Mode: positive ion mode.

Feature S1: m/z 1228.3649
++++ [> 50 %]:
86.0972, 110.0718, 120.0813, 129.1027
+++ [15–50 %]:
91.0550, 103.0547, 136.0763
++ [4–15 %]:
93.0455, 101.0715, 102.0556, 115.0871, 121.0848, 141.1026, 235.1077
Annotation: Fragments with one fitting formula: 136.0763 C8H10NO+, 120.0813 C8H10N+, 115.0871 C5H11N2O+, 110.0718 C5H8N3+, 103.0547 C8H7+, 102.0556 C4H8NO2+, 101.0715 C4H9N2O+, 93.0455 C5H5N2+, 91.0550 C7H7+, 86.0972 C5H12N+. Retention 363 s.

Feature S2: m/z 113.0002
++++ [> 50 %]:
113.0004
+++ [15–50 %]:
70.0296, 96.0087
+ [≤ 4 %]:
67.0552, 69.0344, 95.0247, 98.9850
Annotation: Tentative composition CH6O4P+. Possibly formed in the source. Retention 24 s.

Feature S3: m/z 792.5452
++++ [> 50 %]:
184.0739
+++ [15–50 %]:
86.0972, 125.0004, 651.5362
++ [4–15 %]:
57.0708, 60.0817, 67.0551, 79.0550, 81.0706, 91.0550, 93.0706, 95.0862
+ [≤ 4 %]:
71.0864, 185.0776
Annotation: Fragments with one fitting formula: 95.0862 C7H11+, 91.0550 C7H7+, 86.0972 C5H12N+, 81.0706 C6H9+, 67.0551 C5H7+, 60.0817 C3H10N+, 57.0708 C4H9+. Retention 211 s.

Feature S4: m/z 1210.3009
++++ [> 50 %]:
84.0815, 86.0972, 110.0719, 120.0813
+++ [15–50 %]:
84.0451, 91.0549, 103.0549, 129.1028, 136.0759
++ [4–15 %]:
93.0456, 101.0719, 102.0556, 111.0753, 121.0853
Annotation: Fragments with one fitting formula: 120.0813 C8H10N+, 110.0719 C5H8N3+, 103.0549 C8H7+, 102.0556 C4H8NO2+, 101.0719 C4H9N2O+, 93.0456 C5H5N2+, 91.0549 C7H7+, 86.0972 C5H12N+, 84.0815 C5H10N+, 84.0451 C4H6NO+. Retention 363 s.

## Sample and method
Species: Mus musculus
MS platform: Q Exactive Plus
This injection: latitude and longitude as deposited: 35.19 N, 97.44 W; treatment: influenza A virus infection; method: C8 reverse phase, positive polarity, ddMS2, Q Exactive Plus; material: lung tissue; health: influenza; extract: methanol-water then dichloromethane-methanol
Study: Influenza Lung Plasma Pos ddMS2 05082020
